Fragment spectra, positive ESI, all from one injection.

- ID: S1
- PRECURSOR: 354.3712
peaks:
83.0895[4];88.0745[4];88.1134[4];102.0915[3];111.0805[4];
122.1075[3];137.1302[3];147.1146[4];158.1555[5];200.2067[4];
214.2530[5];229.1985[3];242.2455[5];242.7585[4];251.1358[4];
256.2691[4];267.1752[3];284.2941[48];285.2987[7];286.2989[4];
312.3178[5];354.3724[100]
Tentatively amylamine-C18:0, CCCCCCCCCCCCCCCCCC(=O)NCCCCC or a related isomer (C23H47NO, [M+H]+). (p = 0.64). tR 588 s.
Chance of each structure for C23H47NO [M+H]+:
- amylamine-C18:0, CCCCCCCCCCCCCCCCCC(=O)NCCCCC: 12%
- N-(3-methylbutyl)octadecanamide, CCCCCCCCCCCCCCCCCC(=O)NCCC(C)C: 8%
- N-undecyldodecanamide, CCCCCCCCCCCNC(=O)CCCCCCCCCCC: 4%
- other: 76%
Peak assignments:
- 354.3724 C23H48NO+ precursor
- 284.2941 C18H38NO+ (loss of C5H10)
- 242.2455 C15H32NO+
- 214.2530 C14H32N+
- 158.1555 C9H20NO+
- 111.0805 C7H11O+
- 102.0915 C5H12NO+
- 88.1134 C5H14N+
- 88.0745 C4H10NO+

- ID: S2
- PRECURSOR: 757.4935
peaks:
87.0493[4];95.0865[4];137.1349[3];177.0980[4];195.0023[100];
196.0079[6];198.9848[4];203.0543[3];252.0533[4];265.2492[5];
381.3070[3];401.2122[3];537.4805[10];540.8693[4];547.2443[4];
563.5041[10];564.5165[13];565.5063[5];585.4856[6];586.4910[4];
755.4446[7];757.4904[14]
Best ion formula, uncertain: C39H75NaO10P+. tR 592 s.
Peak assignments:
- 265.2492 C16H34NaO+
- 195.0023 C3H9NaO6P+

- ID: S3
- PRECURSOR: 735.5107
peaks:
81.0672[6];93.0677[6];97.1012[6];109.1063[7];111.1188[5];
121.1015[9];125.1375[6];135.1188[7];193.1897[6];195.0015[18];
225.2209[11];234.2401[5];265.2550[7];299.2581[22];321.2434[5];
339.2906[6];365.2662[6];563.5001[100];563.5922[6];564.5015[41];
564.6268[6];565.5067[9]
Best ion formula, uncertain: C39H76O10P+. tR 594 s.
Peak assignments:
- 365.2662 C22H37O4+
- 339.2906 C21H39O3+
- 321.2434 C20H33O3+
- 299.2581 C18H35O3+
- 265.2550 C18H33O+
- 225.2209 C15H29O+
- 135.1188 C10H15+
- 121.1015 C9H13+
- 111.1188 C8H15+
- 97.1012 C7H13+

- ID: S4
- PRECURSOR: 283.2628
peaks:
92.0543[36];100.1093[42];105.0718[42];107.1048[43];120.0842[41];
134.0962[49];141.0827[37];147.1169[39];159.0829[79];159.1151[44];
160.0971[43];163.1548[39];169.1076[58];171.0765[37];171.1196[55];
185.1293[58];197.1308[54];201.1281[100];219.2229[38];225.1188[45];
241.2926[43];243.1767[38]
Best ion formula, uncertain: C18H35O2+. This scan alone may not settle the call. Much of the strong signal is not assigned to this ion. tR 597 s.

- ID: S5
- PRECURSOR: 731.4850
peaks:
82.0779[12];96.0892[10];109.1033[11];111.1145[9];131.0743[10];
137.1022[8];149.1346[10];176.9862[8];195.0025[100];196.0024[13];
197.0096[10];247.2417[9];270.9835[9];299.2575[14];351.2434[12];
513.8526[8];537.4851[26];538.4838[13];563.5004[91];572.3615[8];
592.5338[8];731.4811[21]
Best ion formula, uncertain: C37H73NaO10P+. tR 597 s.
Peak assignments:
- 731.4811 C37H73NaO10P+ precursor
- 299.2575 C18H35O3+
- 195.0025 C3H9NaO6P+

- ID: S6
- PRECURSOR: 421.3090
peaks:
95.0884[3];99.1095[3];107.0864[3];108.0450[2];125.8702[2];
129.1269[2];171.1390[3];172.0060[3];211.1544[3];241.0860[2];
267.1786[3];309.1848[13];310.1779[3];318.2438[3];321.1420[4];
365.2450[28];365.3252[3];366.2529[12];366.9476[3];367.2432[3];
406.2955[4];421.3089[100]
Best ion formula, uncertain: C22H46O5P+. (p = 0.57). tR 613 s.
Chance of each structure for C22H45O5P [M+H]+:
- ethyl 2-dibutoxyphosphoryldodecanoate, CCCCCCCCCCC(C(=O)OCC)P(=O)(OCCCC)OCCCC: 29%
- other: 71%
Peak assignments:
- 421.3089 C22H46O5P+ precursor
- 365.2450 C18H38O5P+ (loss of C4H8)
- 309.1848 C14H30O5P+
- 171.1390 C10H19O2+
- 129.1269 C8H17O+
- 107.0864 C8H11+

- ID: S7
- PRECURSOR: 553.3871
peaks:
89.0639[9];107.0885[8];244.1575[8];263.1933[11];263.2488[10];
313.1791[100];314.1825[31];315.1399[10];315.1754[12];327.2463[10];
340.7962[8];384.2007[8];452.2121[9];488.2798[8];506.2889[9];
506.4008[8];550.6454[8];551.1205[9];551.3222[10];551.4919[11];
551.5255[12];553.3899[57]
Tentatively vitamin e succinate, Cc1c(C)c2c(c(C)c1OC(=O)CCC(=O)O)CCC(C)(CCCC(C)CCCC(C)CCCC(C)C)O2 or a related isomer (C33H54O5, [M+Na]+). This scan alone may not settle the call. (p = 0.56). tR 619 s.
Chance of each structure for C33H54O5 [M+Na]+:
- vitamin e succinate, Cc1c(C)c2c(c(C)c1OC(=O)CCC(=O)O)CCC(C)(CCCC(C)CCCC(C)CCCC(C)C)O2: 56%
- CC(=O)Oc1c(C)c(C)c2c(c1C)CC(OC(C)=O)C(C)(CCCC(C)CCCC(C)CCCC(C)C)O2: 9%
- CC(=O)OCC(=O)Oc1c(C)c(C)c2c(c1C)CCC(C)(CCCC(C)CCCC(C)CCCC(C)C)O2: 4%
- other: 31%

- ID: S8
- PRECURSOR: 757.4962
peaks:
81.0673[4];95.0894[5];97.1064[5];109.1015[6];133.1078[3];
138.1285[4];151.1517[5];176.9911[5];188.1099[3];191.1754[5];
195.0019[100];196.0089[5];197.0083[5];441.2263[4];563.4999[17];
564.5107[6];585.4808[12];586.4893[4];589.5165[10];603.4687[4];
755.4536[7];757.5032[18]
Best ion formula, uncertain: C39H75NaO10P+. tR 624 s.
Peak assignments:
- 757.5032 C39H75NaO10P+ precursor
- 109.1015 C8H13+

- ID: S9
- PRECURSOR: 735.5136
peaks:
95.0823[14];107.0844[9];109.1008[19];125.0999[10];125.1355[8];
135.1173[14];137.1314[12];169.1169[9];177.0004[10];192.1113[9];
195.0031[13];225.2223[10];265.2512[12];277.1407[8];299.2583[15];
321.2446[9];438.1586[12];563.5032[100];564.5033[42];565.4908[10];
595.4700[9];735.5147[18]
Best ion formula, uncertain: C39H76O10P+. tR 625 s.
Peak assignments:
- 735.5147 C39H76O10P+ precursor
- 595.4700 C32H68O7P+
- 565.4908 C32H70O5P+
- 563.5032 C36H67O4+
- 321.2446 C20H33O3+
- 299.2583 C18H35O3+
- 277.1407 C16H21O4+
- 265.2512 C18H33O+
- 225.2223 C15H29O+
- 137.1314 C10H17+
- 135.1173 C10H15+
- 109.1008 C8H13+
- 107.0844 C8H11+

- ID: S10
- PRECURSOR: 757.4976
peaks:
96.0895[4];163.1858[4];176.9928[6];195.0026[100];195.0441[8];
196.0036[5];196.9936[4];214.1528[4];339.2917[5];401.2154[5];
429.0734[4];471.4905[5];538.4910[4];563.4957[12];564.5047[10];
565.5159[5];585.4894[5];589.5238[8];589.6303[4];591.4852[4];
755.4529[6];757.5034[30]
C39H75NaO10P+; most likely C39H75O10P as [M+Na]+. No structure assigned. Class: Glycerophospholipids. (p = 0.74). tR 656 s.
Peak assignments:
- 757.5034 C39H75NaO10P+ precursor
- 339.2917 C21H39O3+
- 195.0026 C3H9NaO6P+

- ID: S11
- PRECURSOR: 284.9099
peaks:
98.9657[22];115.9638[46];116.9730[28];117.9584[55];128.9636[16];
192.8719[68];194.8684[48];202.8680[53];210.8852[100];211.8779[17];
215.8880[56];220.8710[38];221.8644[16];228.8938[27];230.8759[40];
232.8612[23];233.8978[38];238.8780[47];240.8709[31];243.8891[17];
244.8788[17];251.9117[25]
Likely inorganic or metal-containing ion. (p = 0.80). tR 669 s.

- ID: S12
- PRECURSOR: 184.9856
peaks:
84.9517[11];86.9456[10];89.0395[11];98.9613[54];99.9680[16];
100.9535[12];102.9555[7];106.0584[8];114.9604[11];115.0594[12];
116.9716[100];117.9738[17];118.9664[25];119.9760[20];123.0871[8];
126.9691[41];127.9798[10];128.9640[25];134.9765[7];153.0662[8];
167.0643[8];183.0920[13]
Likely inorganic or metal-containing ion. (p = 0.80). tR 672 s.

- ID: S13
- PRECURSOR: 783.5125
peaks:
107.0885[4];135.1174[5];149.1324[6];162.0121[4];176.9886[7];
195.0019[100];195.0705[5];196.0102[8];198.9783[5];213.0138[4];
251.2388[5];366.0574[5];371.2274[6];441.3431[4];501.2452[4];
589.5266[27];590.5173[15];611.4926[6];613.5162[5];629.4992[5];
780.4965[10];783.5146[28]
C41H77NaO10P+; most likely C41H77O10P as [M+Na]+. No structure assigned. (p = 0.74). tR 675 s.
Peak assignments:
- 783.5146 C41H77NaO10P+ precursor
- 441.3431 C24H51NaO3P+
- 251.2388 C17H31O+
- 149.1324 C11H17+
- 135.1174 C10H15+

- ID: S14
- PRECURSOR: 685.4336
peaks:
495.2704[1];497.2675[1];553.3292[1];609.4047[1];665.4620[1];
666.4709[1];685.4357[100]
Best ion formula, uncertain: C42H63NaO4P+. This ion alone may not settle the call. tR 693 s.

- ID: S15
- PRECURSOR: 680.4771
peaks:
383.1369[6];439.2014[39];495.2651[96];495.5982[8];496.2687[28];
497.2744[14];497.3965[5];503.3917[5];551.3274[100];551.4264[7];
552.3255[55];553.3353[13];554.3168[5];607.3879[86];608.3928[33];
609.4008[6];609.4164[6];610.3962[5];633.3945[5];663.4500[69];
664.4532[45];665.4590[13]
Best ion formula, uncertain: C42H67NO4P+. (p = 0.86). tR 694 s.
Peak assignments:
- 664.4532 C41H63NO4P+ (loss of CH4)
- 663.4500 C42H64O4P+ (loss of NH3)
- 609.4008 C38H58O4P+ (loss of C4H9N)
- 607.3879 C38H56O4P+ (loss of C4H11N)
- 552.3255 C33H47NO4P+
- 551.3274 C34H48O4P+
- 495.2651 C30H40O4P+
- 439.2014 C26H32O4P+
- 383.1369 C22H24O4P+

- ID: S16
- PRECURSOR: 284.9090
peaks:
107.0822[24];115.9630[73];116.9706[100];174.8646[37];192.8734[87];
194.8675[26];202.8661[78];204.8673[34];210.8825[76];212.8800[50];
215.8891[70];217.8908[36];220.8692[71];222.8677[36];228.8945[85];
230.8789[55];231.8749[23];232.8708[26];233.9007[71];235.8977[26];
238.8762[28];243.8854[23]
Likely inorganic or metal-containing ion. This scan alone may not settle the call. (p = 0.78). tR 701 s.

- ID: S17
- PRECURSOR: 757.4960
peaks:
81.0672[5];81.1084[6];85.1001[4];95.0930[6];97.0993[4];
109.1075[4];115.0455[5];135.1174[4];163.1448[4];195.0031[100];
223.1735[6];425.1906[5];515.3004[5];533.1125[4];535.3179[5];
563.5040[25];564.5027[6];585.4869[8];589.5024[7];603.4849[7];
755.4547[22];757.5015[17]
Best ion formula, uncertain: C39H75NaO10P+. tR 710 s.
Peak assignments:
- 757.5015 C39H75NaO10P+ precursor
- 515.3004 C23H48O10P+
- 135.1174 C10H15+
- 85.1001 C6H13+

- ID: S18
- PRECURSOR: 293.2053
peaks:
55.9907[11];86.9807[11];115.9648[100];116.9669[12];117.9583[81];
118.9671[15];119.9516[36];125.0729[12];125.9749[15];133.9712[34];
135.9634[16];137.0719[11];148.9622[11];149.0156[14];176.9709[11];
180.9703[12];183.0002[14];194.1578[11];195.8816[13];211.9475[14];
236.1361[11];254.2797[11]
Unassigned. tR 718 s.

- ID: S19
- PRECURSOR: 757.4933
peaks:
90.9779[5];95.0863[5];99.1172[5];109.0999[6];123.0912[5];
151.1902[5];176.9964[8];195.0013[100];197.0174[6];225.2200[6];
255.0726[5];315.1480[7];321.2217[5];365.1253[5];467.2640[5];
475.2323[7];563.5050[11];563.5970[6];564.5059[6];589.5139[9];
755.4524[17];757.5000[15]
Best ion formula, uncertain: C39H75NaO10P+. tR 741 s.
Peak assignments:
- 757.5000 C39H75NaO10P+ precursor
- 225.2200 C15H29O+
- 99.1172 C7H15+
- 95.0863 C7H11+
- 90.9779 C3NaO2+

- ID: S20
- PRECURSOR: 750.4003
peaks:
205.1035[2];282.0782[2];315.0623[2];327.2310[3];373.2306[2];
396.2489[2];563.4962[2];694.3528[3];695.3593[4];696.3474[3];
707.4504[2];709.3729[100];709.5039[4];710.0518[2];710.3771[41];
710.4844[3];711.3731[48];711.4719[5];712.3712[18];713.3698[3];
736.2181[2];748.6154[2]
Candidate ion formulas, none certain: C46H56NO8+ (score 0.22, explains 73%). tR 789 s.

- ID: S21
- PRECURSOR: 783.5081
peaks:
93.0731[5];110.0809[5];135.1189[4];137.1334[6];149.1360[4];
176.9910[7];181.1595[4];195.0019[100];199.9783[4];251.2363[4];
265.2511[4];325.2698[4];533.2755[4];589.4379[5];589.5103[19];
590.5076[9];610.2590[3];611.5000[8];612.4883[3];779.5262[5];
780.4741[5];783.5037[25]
Best ion formula, uncertain: C41H77NaO10P+. tR 803 s.
Peak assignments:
- 137.1334 C10H17+

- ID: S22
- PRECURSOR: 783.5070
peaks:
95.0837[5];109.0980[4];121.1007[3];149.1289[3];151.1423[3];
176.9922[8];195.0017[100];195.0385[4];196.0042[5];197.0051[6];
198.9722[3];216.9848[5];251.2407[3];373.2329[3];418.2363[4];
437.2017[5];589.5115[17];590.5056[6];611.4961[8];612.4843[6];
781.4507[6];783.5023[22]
C41H77NaO10P+; most likely C41H77O10P as [M+Na]+. No structure assigned. (p = 0.74). tR 836 s.
Peak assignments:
- 437.2017 C21H35NaO6P+
- 176.9922 C3H7NaO5P+

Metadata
Source given for the study: environmental samples
Acquired on: maXis
Preparation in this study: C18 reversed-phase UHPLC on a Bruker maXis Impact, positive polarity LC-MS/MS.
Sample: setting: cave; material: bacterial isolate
Project: Cave Bacteria Metabolic Profiling
